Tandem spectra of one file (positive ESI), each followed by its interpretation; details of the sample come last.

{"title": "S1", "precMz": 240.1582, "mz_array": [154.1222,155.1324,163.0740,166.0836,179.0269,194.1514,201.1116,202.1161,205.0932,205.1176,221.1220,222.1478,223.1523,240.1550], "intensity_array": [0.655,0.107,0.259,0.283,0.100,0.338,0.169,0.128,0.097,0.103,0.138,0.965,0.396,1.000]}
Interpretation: Tentative composition C13H22NO3+. Retention 3.4 min.
Peaks:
  154.1222 C9H16NO+ loss of C4H6O2
  163.0740 C10H11O2+ loss of C3H11NO
  166.0836 C9H12NO2+ loss of C4H10O
  194.1514 C12H20NO+ loss of CH2O2
  222.1478 C13H20NO2+ loss of H2O

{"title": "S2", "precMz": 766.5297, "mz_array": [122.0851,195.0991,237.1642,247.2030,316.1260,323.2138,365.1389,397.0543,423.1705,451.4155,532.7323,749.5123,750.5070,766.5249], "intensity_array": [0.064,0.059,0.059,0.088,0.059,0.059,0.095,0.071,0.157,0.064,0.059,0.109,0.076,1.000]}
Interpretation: Tentative composition C39H76NO13+. This spectrum alone may not be enough to confirm it. Retention 6.4 min.
Peaks:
  195.0991 C11H15O3+
  237.1642 C18H21+
  247.2030 C17H27O+
  451.4155 C29H55O3+
  766.5249 C39H76NO13+ precursor

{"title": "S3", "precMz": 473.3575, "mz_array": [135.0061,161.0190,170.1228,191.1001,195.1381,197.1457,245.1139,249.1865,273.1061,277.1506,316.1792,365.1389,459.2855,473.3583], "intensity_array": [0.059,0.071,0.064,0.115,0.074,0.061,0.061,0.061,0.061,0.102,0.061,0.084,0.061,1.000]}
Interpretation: Tentative composition C28H50NaO4+. Another ion of the same compound would help confirm this. Retention 9.0 min.

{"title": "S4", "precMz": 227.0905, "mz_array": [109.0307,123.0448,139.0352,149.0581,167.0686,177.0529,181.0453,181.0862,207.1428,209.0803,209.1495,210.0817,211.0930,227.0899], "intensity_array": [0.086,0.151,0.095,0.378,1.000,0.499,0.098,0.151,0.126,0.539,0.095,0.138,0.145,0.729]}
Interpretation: Tentative composition C11H15O5+. Retention 0.4 min.
Peaks:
  123.0448 C7H7O2+ loss of C4H8O3
  149.0581 C9H9O2+ loss of C2H6O3
  167.0686 C9H11O3+ loss of C2H4O2
  177.0529 C10H9O3+ loss of CH6O2
  181.0862 C10H13O3+ loss of CH2O2
  209.0803 C11H13O4+ loss of H2O
  227.0899 C11H15O5+ precursor

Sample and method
Organism: Homo sapiens
MS platform: maXis
Preparation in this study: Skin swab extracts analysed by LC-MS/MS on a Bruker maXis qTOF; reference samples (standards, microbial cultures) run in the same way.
Material: skin swab
Project: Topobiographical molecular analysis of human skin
